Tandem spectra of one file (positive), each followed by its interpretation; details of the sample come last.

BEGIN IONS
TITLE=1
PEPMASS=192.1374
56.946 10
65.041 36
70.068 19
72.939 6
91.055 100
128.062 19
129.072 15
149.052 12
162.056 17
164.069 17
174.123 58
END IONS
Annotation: The ion is C12H18NO+. Retention time: 5.3 min.

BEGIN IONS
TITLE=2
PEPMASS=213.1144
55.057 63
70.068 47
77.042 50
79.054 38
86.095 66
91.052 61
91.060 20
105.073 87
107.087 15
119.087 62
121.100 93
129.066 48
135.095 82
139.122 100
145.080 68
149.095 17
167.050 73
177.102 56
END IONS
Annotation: Fragments with one fitting formula: 119.087 C9H11+, 107.087 C8H11+, 79.054 C6H7+. Retention time: 5.3 min.

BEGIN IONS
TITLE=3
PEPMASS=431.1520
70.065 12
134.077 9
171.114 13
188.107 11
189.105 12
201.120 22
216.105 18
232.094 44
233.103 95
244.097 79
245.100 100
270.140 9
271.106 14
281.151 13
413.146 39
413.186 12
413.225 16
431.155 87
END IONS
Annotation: Fragments with one fitting formula: 70.065 C4H8N+. Retention time: 5.1 min.

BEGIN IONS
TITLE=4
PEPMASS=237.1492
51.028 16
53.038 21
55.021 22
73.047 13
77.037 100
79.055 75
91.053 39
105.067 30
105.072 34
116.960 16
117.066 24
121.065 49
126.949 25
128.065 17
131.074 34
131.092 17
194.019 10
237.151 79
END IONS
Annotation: Fragments with one fitting formula: 79.055 C6H7+, 53.038 C4H5+. Retention time: 5.3 min.

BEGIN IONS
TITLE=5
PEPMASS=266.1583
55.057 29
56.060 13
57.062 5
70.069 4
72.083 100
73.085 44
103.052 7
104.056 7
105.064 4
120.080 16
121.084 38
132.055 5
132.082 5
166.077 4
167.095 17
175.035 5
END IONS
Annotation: Ion formula probably C14H21N2O3+. The selected precursor is its M+1 isotope peak. Retention time: 5.3 min.

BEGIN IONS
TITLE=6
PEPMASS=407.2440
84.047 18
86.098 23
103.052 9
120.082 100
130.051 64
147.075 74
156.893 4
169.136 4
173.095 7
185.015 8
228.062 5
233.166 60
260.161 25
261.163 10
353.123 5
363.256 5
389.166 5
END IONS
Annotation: Fragments with one fitting formula: 130.051 C5H8NO3+, 120.082 C8H10N+, 86.098 C5H12N+. Retention time: 4.9 min.

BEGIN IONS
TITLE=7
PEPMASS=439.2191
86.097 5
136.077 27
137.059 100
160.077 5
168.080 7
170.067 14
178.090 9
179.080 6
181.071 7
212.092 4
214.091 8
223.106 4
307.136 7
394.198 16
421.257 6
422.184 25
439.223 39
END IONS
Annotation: Losses from the precursor: CH3NO to 394.198. Fragments with one fitting formula: 136.077 C8H10NO+, 86.097 C5H12N+. Retention time: 5.1 min.

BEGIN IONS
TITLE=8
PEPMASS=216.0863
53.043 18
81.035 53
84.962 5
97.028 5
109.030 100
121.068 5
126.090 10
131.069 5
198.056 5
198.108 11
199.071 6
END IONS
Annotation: Ion formula probably C9H14NO5+. (p = 0.70). Retention time: 5.2 min.
Fragment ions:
97.028 C5H5O2+
109.030 C6H5O2+

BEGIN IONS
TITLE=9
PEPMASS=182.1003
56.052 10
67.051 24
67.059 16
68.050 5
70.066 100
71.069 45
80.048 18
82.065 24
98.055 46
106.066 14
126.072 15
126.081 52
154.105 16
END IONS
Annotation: Ion formula probably C9H13N2O2+. The selected precursor is its M+1 isotope peak. Retention time: 5.1 min.

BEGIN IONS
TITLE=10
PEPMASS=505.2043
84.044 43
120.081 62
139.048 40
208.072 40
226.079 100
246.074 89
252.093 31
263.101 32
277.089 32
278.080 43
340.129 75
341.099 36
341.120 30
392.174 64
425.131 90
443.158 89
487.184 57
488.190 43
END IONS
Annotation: Fragments with one fitting formula: 120.081 C8H10N+. Retention time: 5.0 min.

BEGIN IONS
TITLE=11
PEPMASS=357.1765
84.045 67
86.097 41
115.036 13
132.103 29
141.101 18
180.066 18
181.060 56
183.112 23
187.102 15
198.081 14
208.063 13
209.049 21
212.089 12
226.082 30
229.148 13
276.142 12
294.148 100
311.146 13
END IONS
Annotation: Ion formula probably C15H25N4O6+. (p = 0.66). Retention time: 5.2 min.
Fragment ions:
84.045 C4H6NO+
86.097 C5H12N+
132.103 C6H14NO2+
180.066 C9H10NO3+
181.060 C8H9N2O3+
208.063 C13H8N2O+•
209.049 C13H7NO2+•
212.089 C5H14N3O6+
226.082 C9H12N3O4+
294.148 C14H20N3O4+ (CH5NO2 lost)

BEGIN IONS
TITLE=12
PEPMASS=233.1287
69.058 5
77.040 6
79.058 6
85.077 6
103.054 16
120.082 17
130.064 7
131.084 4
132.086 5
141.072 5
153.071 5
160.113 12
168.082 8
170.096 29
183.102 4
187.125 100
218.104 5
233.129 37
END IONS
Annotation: The ion is C13H17N2O2+. A better scan would help confirm this. Retention time: 5.1 min.

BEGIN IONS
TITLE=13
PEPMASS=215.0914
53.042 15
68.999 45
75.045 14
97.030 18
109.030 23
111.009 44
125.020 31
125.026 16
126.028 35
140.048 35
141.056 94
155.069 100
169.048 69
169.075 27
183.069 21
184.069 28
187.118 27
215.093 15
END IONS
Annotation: Likely formula C10H14O5 ([M+H]+, ion C10H15O5+). Much of the strong signal is not assigned to this ion. Retention time: 5.1 min.

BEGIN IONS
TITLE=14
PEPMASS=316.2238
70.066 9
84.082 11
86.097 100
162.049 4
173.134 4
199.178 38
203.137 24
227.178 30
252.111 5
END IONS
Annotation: Fragments with one fitting formula: 86.097 C5H12N+, 84.082 C5H10N+. Retention time: 5.2 min.

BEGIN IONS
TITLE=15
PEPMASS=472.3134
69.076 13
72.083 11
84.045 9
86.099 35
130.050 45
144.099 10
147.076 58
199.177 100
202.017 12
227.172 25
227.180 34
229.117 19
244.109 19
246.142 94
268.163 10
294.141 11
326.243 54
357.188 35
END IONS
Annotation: Fragments with one fitting formula: 147.076 C5H11N2O3+, 130.050 C5H8NO3+, 84.045 C4H6NO+. Retention time: 5.2 min.

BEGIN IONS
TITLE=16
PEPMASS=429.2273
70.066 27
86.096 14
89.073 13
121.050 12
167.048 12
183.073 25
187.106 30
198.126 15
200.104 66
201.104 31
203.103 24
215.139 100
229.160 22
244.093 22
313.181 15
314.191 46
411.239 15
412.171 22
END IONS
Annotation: Fragments with one fitting formula: 86.096 C5H12N+, 70.066 C4H8N+. Retention time: 4.9 min.

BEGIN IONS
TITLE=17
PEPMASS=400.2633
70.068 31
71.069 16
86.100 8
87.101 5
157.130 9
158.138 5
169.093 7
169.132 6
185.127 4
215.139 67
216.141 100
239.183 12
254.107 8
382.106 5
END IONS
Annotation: Ion formula probably C19H35N4O5+. The selected precursor is its M+1 isotope peak. Retention time: 4.9 min.

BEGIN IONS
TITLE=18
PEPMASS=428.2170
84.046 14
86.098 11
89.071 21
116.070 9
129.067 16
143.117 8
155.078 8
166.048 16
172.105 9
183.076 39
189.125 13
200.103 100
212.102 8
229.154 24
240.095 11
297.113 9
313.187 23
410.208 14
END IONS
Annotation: Losses from the precursor: H2O to 410.208. Fragments with one fitting formula: 116.070 C5H10NO2+, 89.071 C3H9N2O+. Retention time: 5.1 min.

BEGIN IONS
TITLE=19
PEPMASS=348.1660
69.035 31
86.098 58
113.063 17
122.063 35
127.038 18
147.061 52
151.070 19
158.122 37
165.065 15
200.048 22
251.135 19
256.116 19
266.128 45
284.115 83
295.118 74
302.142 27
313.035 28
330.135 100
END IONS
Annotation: Fragments with one fitting formula: 86.098 C5H12N+. Retention time: 5.1 min.

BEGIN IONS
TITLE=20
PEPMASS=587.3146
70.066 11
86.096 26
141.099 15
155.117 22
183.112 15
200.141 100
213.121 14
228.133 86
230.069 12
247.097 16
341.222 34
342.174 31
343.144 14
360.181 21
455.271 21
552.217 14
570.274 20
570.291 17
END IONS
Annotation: Ion formula probably C24H43N8O9+. (p = 0.57). Retention time: 5.3 min.
Possible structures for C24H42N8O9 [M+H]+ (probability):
CC(C)CC(N)C(=O)NC(CC(N)=O)C(=O)NC(CC(C)C)C(=O)NC(CC(N)=O)C(=O)NC(CC(N)=O)C(=O)O (in silico), p=11%
other, p=89%
Fragment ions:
70.066 C4H8N+
86.096 C5H12N+
200.141 C9H18N3O2+
228.133 C8H16N6O2+•
247.097 C14H15O4+
342.174 C9H24N7O7+
570.291 C24H40N7O9+ (NH3 lost)

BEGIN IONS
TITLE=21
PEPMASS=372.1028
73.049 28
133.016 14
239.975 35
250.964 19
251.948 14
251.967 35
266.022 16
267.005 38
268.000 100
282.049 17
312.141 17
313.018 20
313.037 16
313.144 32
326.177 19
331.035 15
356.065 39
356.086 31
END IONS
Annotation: Unassigned. Retention time: 5.1 min.

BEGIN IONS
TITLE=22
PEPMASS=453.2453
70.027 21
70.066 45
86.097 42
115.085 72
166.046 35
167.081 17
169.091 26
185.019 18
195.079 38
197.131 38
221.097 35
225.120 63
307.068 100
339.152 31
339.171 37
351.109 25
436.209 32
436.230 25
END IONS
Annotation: Fragments with one fitting formula: 86.097 C5H12N+, 70.066 C4H8N+. Retention time: 4.9 min.

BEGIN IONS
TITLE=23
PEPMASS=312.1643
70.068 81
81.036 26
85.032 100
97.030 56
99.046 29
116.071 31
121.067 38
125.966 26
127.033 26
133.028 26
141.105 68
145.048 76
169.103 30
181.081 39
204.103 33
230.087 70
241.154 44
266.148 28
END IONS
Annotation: Fragments with one fitting formula: 116.071 C5H10NO2+, 97.030 C5H5O2+. Retention time: 4.9 min.

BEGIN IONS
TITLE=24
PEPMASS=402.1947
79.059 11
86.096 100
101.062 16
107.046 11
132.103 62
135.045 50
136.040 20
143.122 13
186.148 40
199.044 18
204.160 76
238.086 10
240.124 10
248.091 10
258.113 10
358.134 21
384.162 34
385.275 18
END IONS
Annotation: Fragments with one fitting formula: 86.096 C5H12N+. Retention time: 5.0 min.

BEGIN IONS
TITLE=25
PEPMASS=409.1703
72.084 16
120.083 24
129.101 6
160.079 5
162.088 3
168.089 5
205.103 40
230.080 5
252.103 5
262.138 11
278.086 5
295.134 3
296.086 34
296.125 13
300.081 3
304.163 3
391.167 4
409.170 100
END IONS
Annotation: Ion formula probably C16H26N4NaO7+. Another ion of the same compound would help confirm this. (p = 0.72). Retention time: 5.1 min.
Fragment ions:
162.088 C5H12N3O3+
168.089 C8H12N2O2+•
262.138 C8H21N3NaO5+
296.086 C10H15N3NaO6+
296.125 C13H18N3O5+
304.163 C14H23N3NaO3+
409.170 C16H26N4NaO7+ (precursor)

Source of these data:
Source given for the study: vinegar
Mass spectrometer: Agilent 5977B,  TripleTOF5600
Material: commercial vinegar
Project: Comprehensive Metabolomic Comparison of Five Cereal Vinegars Using Non-Targeted and Chemical Isotope Labeling LC-MS Analysis
